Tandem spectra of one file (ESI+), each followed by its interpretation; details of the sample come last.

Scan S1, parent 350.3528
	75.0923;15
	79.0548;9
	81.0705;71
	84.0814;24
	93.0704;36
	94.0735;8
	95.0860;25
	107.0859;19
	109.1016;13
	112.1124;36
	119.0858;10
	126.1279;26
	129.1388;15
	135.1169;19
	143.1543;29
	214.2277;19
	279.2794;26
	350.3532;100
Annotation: [M+H]+ of C22H43N3; a weak lead is CC(C)=CCCC(C)=CCCC(C)=CCNCCCNCCCCN or something close to it. Likely class: Organonitrogen compounds. Retention 7.4 min.
Peak formulas, by exact mass: 75.0923 = C3H11N2+; 79.0548 = C6H7+; 81.0705 = C6H9+; 84.0814 = C5H10N+; 93.0704 = C7H9+; 95.0860 = C7H11+; 107.0859 = C8H11+; 109.1016 = C8H13+; 112.1124 = C7H14N+; 119.0858 = C9H11+; 126.1279 = C8H16N+; 129.1388 = C7H17N2+; 135.1169 = C10H15+; 143.1543 = C8H19N2+; 214.2277 = C12H28N3+; 279.2794 = C18H35N2+ loss of C4H9N; 350.3532 = C22H44N3+ precursor

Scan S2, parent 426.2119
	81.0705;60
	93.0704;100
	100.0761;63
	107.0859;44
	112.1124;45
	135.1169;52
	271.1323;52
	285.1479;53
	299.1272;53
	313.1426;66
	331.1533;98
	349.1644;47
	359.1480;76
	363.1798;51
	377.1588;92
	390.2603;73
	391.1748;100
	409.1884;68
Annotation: Composition C21H32NO8+; not identified further. Retention 7.5 min.

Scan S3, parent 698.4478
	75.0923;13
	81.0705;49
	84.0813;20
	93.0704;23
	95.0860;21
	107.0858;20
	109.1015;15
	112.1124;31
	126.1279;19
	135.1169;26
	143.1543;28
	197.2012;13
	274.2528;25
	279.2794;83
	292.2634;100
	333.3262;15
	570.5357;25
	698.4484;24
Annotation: By mass alone: 143.1543 C8H19N2+, 135.1169 C10H15+, 126.1279 C8H16N+, 112.1124 C7H14N+, 109.1015 C8H13+, 107.0858 C8H11+, 95.0860 C7H11+, 93.0704 C7H9+, 84.0813 C5H10N+, 81.0705 C6H9+, 75.0923 C3H11N2+. Possible markers: 84.0813 (lysine or pipecolate immonium). Retention 7.4 min.

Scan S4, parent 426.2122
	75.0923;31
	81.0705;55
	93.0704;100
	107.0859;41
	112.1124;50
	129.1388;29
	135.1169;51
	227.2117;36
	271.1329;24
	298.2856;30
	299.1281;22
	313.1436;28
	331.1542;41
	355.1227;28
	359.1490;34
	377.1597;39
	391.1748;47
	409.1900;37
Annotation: Best ion formula, uncertain: C21H32NO8+. Retention 7.4 min.
Peak formulas, by exact mass: 81.0705 = C6H9+; 93.0704 = C7H9+; 107.0859 = C8H11+; 135.1169 = C10H15+; 299.1281 = C18H19O4+; 313.1436 = C19H21O4+; 331.1542 = C19H23O5+ loss of C2H9NO3; 359.1490 = C20H23O6+ loss of CH9NO2; 377.1597 = C20H25O7+ loss of CH7NO; 391.1748 = C21H27O7+ loss of H2O + NH3

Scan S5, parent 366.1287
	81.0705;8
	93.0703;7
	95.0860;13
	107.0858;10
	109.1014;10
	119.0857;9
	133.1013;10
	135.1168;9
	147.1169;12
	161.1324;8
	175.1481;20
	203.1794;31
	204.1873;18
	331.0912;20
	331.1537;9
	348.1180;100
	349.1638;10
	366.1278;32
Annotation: Precursor loses H2O to 348.1180. Tentative formulas, best first: C19H25ClNO2S+ (82% of fragment height). The first would be C19H24ClNO2S as [M+H]+. Under C19H25ClNO2S+: peaks explained: 348.1180 C19H23ClNOS+, 203.1794 C15H23+, 175.1481 C13H19+, 161.1324 C12H17+, 147.1169 C11H15+, 135.1168 C10H15+, 133.1013 C10H13+, 119.0857 C9H11+, 109.1014 C8H13+, 107.0858 C8H11+, 95.0860 C7H11+, 93.0703 C7H9+, 81.0705 C6H9+. Retention 7.4 min.

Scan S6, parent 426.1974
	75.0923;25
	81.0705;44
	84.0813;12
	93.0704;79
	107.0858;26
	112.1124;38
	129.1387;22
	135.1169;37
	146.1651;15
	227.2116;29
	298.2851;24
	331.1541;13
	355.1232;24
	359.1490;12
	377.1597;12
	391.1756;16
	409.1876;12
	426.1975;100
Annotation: By mass alone: 146.1651 C7H20N3+, 135.1169 C10H15+, 129.1387 C7H17N2+, 112.1124 C7H14N+, 107.0858 C8H11+, 93.0704 C7H9+, 84.0813 C5H10N+, 81.0705 C6H9+, 75.0923 C3H11N2+. Possible markers: 84.0813 (lysine or pipecolate immonium). Retention 7.3 min.

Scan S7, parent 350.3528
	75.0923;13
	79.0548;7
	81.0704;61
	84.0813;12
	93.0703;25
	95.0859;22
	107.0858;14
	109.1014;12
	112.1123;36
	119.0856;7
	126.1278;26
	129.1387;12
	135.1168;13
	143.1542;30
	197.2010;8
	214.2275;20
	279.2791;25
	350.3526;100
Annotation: [M+H]+ of C22H43N3; a weak lead is CC(C)=CCCC(C)=CCCC(C)=CCNCCCNCCCCN or something close to it. Retention 7.3 min.
Peak formulas, by exact mass: 75.0923 = C3H11N2+; 79.0548 = C6H7+; 81.0704 = C6H9+; 84.0813 = C5H10N+; 93.0703 = C7H9+; 95.0859 = C7H11+; 107.0858 = C8H11+; 109.1014 = C8H13+; 112.1123 = C7H14N+; 119.0856 = C9H11+; 126.1278 = C8H16N+; 129.1387 = C7H17N2+; 135.1168 = C10H15+; 143.1542 = C8H19N2+; 197.2010 = C12H25N2+; 214.2275 = C12H28N3+; 279.2791 = C18H35N2+ loss of C4H9N; 350.3526 = C22H44N3+ precursor

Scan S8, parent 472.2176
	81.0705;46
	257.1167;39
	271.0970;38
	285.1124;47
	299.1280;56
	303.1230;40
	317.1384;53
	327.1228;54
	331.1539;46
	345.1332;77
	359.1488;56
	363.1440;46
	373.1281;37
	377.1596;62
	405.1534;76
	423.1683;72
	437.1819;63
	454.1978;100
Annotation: Composition C22H34NO10+; not identified further. Retention 7.3 min.

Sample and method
Source given for the study: environmental samples
Mass spectrometer: Q Exactive
Preparation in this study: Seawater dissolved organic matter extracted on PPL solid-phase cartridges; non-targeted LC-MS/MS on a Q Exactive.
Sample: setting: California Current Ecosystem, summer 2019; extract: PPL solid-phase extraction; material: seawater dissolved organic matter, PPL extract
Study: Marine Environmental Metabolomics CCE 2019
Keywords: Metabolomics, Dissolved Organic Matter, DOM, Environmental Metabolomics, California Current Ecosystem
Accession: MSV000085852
